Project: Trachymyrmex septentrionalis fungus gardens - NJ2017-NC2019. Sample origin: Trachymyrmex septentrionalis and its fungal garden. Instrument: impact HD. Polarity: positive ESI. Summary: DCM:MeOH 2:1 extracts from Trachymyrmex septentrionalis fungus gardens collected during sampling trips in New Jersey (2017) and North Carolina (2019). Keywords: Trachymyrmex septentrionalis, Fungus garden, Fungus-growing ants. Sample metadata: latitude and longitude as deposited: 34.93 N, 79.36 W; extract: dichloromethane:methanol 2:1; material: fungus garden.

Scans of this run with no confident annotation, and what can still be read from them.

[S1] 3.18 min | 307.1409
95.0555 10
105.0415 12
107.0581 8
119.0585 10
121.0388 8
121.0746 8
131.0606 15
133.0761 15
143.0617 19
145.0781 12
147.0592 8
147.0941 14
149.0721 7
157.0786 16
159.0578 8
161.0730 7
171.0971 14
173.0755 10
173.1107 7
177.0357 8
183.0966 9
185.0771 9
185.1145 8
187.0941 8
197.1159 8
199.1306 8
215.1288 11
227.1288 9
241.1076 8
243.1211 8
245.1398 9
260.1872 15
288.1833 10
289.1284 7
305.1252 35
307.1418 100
Formula: undetermined. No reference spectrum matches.

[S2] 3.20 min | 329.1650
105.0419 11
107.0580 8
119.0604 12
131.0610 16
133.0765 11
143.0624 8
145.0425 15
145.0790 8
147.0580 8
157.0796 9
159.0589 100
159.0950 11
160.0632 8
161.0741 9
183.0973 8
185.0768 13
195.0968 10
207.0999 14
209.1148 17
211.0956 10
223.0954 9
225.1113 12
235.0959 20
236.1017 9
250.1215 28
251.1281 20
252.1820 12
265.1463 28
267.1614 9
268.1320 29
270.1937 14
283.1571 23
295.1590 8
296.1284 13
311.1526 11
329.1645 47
Neutral losses: H2O to 311.1526. Candidate ion formulas, none certain: C14H25N4O3S+ 0.64. Top candidate: [M+H]+ of C14H24N4O3S. Assuming C14H25N4O3S+: fragments: 311.1526 C14H23N4O2S+, 250.1215 C9H20N3O3S+, 161.0741 C6H13N2OS+, 159.0950 C7H15N2S+, 159.0589 C6H11N2OS+, 147.0580 C5H11N2OS+, 145.0425 C5H9N2OS+, 119.0604 C7H7N2+. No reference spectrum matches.

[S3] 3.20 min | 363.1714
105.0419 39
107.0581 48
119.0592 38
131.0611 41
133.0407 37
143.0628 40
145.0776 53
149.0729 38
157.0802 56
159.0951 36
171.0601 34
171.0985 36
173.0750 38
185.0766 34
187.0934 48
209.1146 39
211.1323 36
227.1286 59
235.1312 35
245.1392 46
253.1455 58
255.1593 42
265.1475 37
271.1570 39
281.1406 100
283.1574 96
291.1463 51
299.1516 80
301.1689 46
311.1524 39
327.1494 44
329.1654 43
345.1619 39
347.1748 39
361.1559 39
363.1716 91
Ion formula probably C22H23N2O3+. This ion alone may not settle the call.

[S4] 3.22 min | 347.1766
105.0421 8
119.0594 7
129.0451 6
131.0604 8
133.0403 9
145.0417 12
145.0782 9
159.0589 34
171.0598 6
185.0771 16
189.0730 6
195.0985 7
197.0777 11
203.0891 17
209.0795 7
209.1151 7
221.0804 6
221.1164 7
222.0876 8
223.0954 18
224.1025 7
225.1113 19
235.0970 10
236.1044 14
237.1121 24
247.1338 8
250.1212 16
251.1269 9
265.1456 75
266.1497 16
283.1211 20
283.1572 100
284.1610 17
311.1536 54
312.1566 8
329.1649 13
Ion formula probably C22H23N2O2+. This ion alone may not settle the call.
Assigned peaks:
- 119.0594 = C7H7N2+
- 129.0451 = C8H5N2+
- 133.0403 = C7H5N2O+
- 265.1456 = C18H19NO+•
- 283.1572 = C18H21NO2+•
- 311.1536 = C22H19N2+ (loss of 2 H2O)
- 329.1649 = C22H21N2O+ (loss of H2O)

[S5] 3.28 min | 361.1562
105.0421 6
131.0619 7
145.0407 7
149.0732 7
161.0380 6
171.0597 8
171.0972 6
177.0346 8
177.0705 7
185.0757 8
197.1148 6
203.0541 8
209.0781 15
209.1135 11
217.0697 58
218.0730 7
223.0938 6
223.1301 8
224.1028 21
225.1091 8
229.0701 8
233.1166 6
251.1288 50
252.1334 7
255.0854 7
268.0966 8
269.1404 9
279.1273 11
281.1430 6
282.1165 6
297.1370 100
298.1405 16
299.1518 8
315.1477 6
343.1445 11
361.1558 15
Ion formula probably C19H22FN2O4+. This scan alone may not settle the call.

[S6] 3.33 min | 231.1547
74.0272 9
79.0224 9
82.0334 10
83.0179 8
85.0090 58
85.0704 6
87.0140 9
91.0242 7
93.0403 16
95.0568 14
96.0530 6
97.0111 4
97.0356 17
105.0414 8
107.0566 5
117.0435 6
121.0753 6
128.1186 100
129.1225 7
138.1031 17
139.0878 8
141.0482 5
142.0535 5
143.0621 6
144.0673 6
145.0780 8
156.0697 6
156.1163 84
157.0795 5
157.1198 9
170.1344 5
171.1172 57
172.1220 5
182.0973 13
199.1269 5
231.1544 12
Formula: undetermined. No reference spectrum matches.

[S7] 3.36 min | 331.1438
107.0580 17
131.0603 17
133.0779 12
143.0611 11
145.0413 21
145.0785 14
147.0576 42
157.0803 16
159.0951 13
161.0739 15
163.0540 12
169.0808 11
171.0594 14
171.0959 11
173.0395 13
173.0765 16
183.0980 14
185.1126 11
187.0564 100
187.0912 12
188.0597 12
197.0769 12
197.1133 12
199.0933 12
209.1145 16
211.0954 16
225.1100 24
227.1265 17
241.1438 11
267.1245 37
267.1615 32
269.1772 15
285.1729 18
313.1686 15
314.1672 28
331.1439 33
Formula: undetermined. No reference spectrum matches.

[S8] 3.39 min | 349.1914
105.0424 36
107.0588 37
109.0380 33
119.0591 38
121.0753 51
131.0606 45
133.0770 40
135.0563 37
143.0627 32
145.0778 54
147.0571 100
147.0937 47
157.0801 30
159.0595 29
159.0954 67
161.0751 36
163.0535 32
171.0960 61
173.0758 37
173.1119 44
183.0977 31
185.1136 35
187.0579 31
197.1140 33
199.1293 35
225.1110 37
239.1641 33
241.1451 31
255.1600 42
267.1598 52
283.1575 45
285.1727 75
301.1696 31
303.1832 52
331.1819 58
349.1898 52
Ion formula probably C22H25N2O2+. This ion alone may not settle the call. Some main peaks are unassigned, so the spectrum may be mixed.

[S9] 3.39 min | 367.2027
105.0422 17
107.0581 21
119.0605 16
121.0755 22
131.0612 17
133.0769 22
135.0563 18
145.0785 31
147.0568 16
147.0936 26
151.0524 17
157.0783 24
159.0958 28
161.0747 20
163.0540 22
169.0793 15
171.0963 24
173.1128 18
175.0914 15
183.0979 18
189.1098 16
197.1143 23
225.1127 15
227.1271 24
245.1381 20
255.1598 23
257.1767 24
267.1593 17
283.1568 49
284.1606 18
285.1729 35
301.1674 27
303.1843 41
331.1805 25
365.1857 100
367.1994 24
Ion formula C22H27N2O3+; adduct and structure open. This scan alone may not settle the call.

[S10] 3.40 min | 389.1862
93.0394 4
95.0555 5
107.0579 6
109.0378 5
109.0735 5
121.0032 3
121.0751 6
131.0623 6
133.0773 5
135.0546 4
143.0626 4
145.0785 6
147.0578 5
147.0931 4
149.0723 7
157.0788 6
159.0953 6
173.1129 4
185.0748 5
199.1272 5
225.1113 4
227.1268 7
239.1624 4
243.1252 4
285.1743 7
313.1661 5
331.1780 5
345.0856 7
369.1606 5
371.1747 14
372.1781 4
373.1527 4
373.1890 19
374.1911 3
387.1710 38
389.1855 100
Ion formula probably C24H25N2O3+. This scan alone may not settle the call.

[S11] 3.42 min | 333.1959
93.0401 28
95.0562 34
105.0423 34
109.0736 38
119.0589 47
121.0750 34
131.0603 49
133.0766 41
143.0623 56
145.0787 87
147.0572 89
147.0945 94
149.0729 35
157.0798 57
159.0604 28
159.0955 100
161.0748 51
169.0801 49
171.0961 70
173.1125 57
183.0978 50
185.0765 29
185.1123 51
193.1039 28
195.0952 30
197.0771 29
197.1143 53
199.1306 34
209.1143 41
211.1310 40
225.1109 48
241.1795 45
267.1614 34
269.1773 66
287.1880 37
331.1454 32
Formula: undetermined. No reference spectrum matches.

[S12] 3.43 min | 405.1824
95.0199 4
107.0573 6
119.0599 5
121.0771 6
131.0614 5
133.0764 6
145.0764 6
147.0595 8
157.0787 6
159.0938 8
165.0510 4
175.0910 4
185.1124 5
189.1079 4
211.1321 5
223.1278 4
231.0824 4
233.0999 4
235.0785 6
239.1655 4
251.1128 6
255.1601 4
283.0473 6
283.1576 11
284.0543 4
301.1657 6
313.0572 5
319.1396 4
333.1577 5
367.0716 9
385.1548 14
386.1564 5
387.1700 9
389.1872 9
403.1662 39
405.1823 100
Neutral losses: H2O to 387.1700. By mass alone: 119.0599 C7H7N2+. Formula: undetermined. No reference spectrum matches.

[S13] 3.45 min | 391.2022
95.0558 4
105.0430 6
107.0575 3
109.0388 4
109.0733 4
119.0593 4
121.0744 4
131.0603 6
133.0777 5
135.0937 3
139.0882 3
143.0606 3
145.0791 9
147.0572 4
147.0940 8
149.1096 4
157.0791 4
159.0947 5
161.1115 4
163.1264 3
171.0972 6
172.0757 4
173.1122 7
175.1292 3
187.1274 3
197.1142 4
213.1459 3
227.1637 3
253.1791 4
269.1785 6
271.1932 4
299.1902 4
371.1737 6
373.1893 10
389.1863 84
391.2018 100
Ion formula probably C24H27N2O3+.

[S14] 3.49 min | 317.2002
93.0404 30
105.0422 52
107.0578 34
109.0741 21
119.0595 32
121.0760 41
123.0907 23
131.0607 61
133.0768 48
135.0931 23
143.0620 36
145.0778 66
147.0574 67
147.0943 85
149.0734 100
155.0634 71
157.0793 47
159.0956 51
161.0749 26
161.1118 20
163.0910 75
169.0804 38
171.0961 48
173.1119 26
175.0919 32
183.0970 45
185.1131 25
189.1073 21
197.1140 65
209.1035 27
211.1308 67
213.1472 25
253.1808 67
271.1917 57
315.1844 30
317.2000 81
By mass alone: 121.0760 C7H9N2+. Formula: undetermined. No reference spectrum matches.

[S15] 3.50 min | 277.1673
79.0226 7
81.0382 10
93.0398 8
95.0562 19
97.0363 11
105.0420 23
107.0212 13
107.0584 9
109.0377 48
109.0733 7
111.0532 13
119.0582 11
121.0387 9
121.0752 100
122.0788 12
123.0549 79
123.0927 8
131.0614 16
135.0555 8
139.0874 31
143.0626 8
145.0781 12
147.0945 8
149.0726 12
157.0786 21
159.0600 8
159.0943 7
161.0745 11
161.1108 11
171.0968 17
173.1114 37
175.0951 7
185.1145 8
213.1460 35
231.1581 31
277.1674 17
By mass alone: 123.0549 C6H7N2O+. Formula: undetermined. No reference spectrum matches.

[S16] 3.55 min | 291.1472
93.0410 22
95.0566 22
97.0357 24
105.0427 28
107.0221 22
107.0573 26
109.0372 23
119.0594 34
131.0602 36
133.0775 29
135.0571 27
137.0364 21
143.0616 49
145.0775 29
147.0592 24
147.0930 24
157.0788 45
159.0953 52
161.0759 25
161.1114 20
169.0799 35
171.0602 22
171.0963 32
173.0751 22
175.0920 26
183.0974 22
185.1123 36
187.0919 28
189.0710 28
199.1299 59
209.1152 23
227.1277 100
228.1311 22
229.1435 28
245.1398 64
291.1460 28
Formula: undetermined. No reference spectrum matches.
